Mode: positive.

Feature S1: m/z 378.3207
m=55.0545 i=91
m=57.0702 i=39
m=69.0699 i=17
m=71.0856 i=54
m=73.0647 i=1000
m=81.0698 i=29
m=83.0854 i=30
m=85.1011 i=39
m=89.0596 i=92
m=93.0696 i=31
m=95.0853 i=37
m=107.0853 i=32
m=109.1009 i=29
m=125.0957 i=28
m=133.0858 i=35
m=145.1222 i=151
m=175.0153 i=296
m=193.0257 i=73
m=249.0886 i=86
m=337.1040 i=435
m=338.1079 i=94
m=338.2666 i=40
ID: Best ion formula, uncertain: C20H44NO5+. Retention 6.3 min.
Peak assignments: m/z 145.1222 C8H17O2+ | m/z 73.0647 C4H9O+ | m/z 71.0856 C5H11+ | m/z 55.0545 C4H7+

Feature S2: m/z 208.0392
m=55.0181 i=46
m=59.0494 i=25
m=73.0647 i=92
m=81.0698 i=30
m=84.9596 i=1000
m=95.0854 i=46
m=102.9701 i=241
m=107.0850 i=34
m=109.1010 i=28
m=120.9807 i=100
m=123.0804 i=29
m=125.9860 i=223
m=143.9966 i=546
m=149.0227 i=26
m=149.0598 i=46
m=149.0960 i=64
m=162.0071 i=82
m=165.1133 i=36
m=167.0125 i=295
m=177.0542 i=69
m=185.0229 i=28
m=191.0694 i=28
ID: Likely calcium adduct ion: CaC7H10N3O2+. A better scan would help confirm this. Retention 6.3 min.

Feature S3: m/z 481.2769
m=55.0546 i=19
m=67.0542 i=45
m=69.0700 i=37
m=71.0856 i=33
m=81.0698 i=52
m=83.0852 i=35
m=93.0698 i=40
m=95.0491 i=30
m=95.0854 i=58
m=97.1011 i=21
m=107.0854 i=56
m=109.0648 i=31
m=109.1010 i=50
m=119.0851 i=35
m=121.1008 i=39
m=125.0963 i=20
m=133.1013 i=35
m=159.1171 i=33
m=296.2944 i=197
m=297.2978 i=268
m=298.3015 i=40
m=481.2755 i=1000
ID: Likely formula C24H42O8 ([M+Na]+, ion C24H42NaO8+). This ion alone may not settle the call. Retention 6.3 min.
Peak assignments: m/z 481.2755 C24H42NaO8+ precursor | m/z 159.1171 C12H15+ | m/z 133.1013 C10H13+ | m/z 125.0963 C8H13O+ | m/z 121.1008 C9H13+ | m/z 119.0851 C9H11+ | m/z 109.1010 C8H13+ | m/z 109.0648 C7H9O+ | m/z 107.0854 C8H11+ | m/z 97.1011 C7H13+ | m/z 95.0854 C7H11+ | m/z 95.0491 C6H7O+ | m/z 93.0698 C7H9+ | m/z 83.0852 C6H11+ | m/z 81.0698 C6H9+ | m/z 71.0856 C5H11+ | m/z 69.0700 C5H9+ | m/z 67.0542 C5H7+ | m/z 55.0546 C4H7+

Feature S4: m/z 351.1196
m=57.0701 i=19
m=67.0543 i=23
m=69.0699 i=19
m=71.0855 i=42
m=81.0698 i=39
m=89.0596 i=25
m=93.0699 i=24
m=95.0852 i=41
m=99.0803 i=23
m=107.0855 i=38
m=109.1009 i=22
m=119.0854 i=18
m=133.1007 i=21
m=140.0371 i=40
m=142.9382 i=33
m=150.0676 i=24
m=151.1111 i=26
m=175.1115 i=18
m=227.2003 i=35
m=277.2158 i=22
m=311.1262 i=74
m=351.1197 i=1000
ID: Ion formula C19H20NaO5+; adduct and structure open. Class: Benzene and substituted derivatives. This ion alone may not settle the call. Retention 6.3 min.
Peak assignments: m/z 351.1197 C19H20NaO5+ precursor | m/z 175.1115 C12H15O+ | m/z 151.1111 C10H15O+ | m/z 150.0676 C9H10O2+• | m/z 133.1007 C10H13+ | m/z 119.0854 C9H11+ | m/z 109.1009 C8H13+ | m/z 107.0855 C8H11+ | m/z 99.0803 C6H11O+ | m/z 95.0852 C7H11+ | m/z 93.0699 C7H9+ | m/z 81.0698 C6H9+ | m/z 71.0855 C5H11+ | m/z 69.0699 C5H9+ | m/z 67.0543 C5H7+ | m/z 57.0701 C4H9+

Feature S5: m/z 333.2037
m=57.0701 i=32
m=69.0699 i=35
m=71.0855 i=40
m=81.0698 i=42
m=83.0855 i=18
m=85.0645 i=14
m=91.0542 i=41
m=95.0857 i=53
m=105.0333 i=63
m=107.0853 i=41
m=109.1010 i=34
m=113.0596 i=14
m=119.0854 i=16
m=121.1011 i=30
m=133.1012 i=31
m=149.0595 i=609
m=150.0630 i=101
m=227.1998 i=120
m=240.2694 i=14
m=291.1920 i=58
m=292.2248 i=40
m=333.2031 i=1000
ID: Best ion formula, uncertain: C18H30NaO4+. This ion alone may not settle the call. Retention 6.3 min.
Peak assignments: m/z 333.2031 C18H30NaO4+ precursor | m/z 291.1920 C16H28NaO3+ loss of C2H2O | m/z 227.1998 C14H27O2+ | m/z 149.0595 C9H9O2+ | m/z 133.1012 C10H13+ | m/z 121.1011 C9H13+ | m/z 109.1010 C8H13+ | m/z 107.0853 C8H11+ | m/z 105.0333 C7H5O+ | m/z 95.0857 C7H11+ | m/z 91.0542 C7H7+ | m/z 81.0698 C6H9+ | m/z 71.0855 C5H11+ | m/z 69.0699 C5H9+ | m/z 57.0701 C4H9+

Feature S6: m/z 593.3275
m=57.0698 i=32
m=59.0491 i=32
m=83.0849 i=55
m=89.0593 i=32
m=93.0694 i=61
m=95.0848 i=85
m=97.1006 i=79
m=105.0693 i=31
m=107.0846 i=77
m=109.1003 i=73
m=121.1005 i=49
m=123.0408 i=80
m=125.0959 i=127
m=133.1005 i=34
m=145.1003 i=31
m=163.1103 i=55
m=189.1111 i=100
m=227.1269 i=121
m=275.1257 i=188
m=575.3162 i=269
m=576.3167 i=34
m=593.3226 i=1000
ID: Mass differences fit H2O to 575.3162. Low-mass fragments fit 125.0959 C8H13O+, 121.1005 C9H13+, 105.0693 C8H9+, 97.1006 C7H13+, 93.0694 C7H9+, 89.0593 C4H9O2+, 83.0849 C6H11+, 59.0491 C3H7O+, 57.0698 C4H9+. Retention 6.3 min.

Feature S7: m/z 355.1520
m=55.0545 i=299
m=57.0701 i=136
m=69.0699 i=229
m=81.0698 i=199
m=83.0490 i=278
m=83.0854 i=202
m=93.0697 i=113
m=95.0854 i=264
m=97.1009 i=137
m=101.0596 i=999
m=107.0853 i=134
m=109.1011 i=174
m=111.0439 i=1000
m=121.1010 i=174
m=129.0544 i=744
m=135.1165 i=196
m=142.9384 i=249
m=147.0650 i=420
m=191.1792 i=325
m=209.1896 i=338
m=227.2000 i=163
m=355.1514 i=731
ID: Best ion formula, uncertain: C19H24NaO5+. This ion alone may not settle the call. Retention 6.3 min.
Peak assignments: m/z 355.1514 C19H24NaO5+ precursor | m/z 147.0650 C6H11O4+ | m/z 135.1165 C10H15+ | m/z 129.0544 C6H9O3+ | m/z 121.1010 C9H13+ | m/z 111.0439 C6H7O2+ | m/z 109.1011 C8H13+ | m/z 107.0853 C8H11+ | m/z 101.0596 C5H9O2+ | m/z 97.1009 C7H13+ | m/z 95.0854 C7H11+ | m/z 93.0697 C7H9+ | m/z 83.0854 C6H11+ | m/z 83.0490 C5H7O+ | m/z 81.0698 C6H9+ | m/z 69.0699 C5H9+ | m/z 57.0701 C4H9+ | m/z 55.0545 C4H7+

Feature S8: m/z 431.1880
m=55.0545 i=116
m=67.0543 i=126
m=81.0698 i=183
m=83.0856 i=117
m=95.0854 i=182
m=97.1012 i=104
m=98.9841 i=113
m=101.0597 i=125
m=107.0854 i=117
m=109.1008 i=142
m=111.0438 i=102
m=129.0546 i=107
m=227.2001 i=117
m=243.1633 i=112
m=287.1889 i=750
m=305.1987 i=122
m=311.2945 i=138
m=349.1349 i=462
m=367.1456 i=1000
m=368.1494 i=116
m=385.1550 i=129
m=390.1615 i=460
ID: Low-mass fragments fit 129.0546 C6H9O3+, 111.0438 C6H7O2+, 109.1008 C8H13+, 107.0854 C8H11+, 101.0597 C5H9O2+, 97.1012 C7H13+, 95.0854 C7H11+, 83.0856 C6H11+, 81.0698 C6H9+, 67.0543 C5H7+, 55.0545 C4H7+. Retention 6.3 min.

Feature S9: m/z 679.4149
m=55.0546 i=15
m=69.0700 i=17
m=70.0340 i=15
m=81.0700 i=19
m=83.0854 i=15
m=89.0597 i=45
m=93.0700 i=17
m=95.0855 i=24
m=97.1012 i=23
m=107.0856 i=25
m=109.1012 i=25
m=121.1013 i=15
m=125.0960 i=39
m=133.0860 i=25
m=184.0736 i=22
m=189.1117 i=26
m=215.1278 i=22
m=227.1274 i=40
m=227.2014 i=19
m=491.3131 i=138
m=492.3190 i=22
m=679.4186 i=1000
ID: Low-mass fragments fit 133.0860 C6H13O3+, 125.0960 C8H13O+, 121.1013 C9H13+, 109.1012 C8H13+, 107.0856 C8H11+, 97.1012 C7H13+, 95.0855 C7H11+, 93.0700 C7H9+, 89.0597 C4H9O2+, 83.0854 C6H11+, 81.0700 C6H9+, 69.0700 C5H9+, 55.0546 C4H7+. Possible markers: 133.0860 (polyethylene glycol unit), 89.0597 (polyethylene glycol unit). Retention 6.4 min.

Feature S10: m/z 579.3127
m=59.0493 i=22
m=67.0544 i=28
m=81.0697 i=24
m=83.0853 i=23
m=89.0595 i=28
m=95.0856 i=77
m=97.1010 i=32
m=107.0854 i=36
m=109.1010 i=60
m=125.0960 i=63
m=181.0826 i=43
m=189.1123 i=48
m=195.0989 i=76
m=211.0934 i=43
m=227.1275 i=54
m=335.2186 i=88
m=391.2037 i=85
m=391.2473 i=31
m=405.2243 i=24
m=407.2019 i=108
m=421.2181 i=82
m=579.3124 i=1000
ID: Best ion formula, uncertain: C29H48NaO10+. This ion alone may not settle the call. Retention 6.4 min.
Peak assignments: m/z 579.3124 C29H48NaO10+ precursor | m/z 421.2181 C21H34NaO7+ | m/z 405.2243 C21H34NaO6+ | m/z 391.2473 C23H35O5+ | m/z 335.2186 C18H32NaO4+ | m/z 227.1275 C12H19O4+ | m/z 211.0934 C9H16NaO4+ | m/z 195.0989 C9H16NaO3+ | m/z 189.1123 C9H17O4+ | m/z 181.0826 C8H14NaO3+ | m/z 125.0960 C8H13O+ | m/z 109.1010 C8H13+ | m/z 107.0854 C8H11+ | m/z 97.1010 C7H13+ | m/z 95.0856 C7H11+ | m/z 89.0595 C4H9O2+ | m/z 83.0853 C6H11+ | m/z 81.0697 C6H9+ | m/z 67.0544 C5H7+ | m/z 59.0493 C3H7O+

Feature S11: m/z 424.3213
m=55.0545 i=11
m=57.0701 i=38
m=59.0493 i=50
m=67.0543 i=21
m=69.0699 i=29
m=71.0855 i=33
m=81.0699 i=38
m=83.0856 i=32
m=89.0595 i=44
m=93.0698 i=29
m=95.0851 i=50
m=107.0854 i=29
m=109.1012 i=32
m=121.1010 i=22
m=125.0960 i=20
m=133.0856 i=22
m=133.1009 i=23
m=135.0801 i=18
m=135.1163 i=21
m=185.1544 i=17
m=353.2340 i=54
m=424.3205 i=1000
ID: Low-mass fragments fit 135.1163 C10H15+, 135.0801 C9H11O+, 133.1009 C10H13+, 133.0856 C6H13O3+, 125.0960 C8H13O+, 121.1010 C9H13+, 109.1012 C8H13+, 107.0854 C8H11+, 95.0851 C7H11+, 93.0698 C7H9+, 89.0595 C4H9O2+, 83.0856 C6H11+, 81.0699 C6H9+, 71.0855 C5H11+, 69.0699 C5H9+, 67.0543 C5H7+, 59.0493 C3H7O+, 57.0701 C4H9+, 55.0545 C4H7+. Possible markers: 133.0856 (polyethylene glycol unit), 89.0595 (polyethylene glycol unit). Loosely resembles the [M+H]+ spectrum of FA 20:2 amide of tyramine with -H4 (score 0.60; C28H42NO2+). Retention 6.4 min.

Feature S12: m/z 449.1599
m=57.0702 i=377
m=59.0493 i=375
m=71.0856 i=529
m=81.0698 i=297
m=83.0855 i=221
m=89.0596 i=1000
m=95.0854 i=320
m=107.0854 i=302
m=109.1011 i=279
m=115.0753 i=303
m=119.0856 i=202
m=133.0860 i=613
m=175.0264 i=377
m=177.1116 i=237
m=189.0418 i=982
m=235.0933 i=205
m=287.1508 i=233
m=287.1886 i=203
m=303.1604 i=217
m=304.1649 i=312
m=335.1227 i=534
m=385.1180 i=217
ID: Low-mass fragments fit 133.0860 C6H13O3+, 119.0856 C9H11+, 115.0753 C6H11O2+, 109.1011 C8H13+, 107.0854 C8H11+, 95.0854 C7H11+, 89.0596 C4H9O2+, 83.0855 C6H11+, 81.0698 C6H9+, 71.0856 C5H11+, 59.0493 C3H7O+, 57.0702 C4H9+. Possible markers: 133.0860 (polyethylene glycol unit), 89.0596 (polyethylene glycol unit). Retention 6.4 min.

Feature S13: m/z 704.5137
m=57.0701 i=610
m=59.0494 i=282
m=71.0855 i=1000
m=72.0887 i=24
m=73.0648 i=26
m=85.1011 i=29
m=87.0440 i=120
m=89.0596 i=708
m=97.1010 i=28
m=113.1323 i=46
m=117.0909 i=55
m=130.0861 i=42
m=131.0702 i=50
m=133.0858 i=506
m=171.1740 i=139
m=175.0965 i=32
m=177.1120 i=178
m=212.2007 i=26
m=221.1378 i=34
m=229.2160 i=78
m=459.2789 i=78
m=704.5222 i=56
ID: Likely formula C34H70O13 ([M+NH4]+, ion C34H74NO13+). Class: Organooxygen compounds. Retention 6.4 min.
Possible structures for C34H70O13 [M+NH4]+ (probability): CCCCCCCCOCC(C)OCC(C)OCCOCCOCCOCCOCCOCCOCCOCCOCCOCCO (in silico) (21%) | none of these (79%)
Peak assignments: m/z 704.5222 C34H74NO13+ precursor | m/z 459.2789 C20H43O11+ | m/z 229.2160 C14H29O2+ | m/z 177.1120 C8H17O4+ | m/z 171.1740 C11H23O+ | m/z 133.0858 C6H13O3+ | m/z 131.0702 C6H11O3+ | m/z 117.0909 C6H13O2+ | m/z 113.1323 C8H17+ | m/z 89.0596 C4H9O2+ | m/z 87.0440 C4H7O2+ | m/z 71.0855 C5H11+ | m/z 59.0494 C3H7O+ | m/z 57.0701 C4H9+

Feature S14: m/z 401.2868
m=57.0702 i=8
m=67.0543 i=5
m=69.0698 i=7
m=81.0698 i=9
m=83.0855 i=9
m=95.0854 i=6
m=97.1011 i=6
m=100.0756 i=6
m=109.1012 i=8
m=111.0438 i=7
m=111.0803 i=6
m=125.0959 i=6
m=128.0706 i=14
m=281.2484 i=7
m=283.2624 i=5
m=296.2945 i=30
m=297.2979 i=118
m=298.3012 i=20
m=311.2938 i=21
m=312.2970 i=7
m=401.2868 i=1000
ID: Best ion formula, uncertain: C20H42NaO6+. Retention 6.5 min.

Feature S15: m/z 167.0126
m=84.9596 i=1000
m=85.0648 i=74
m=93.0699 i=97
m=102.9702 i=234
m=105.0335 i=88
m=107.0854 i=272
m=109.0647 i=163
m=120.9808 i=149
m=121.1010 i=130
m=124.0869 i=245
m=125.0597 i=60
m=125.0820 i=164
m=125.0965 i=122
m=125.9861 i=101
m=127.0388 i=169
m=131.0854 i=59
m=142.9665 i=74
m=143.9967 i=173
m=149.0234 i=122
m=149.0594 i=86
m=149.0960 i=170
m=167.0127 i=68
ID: Likely calcium adduct ion: CaC5H7N2O2+. Retention 6.5 min.

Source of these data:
Instrument: Q Exactive
Run type: pooled QC
Method: C18 positive ESI Q Exactive Plus
Project: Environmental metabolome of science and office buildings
Tags: built environment
MassIVE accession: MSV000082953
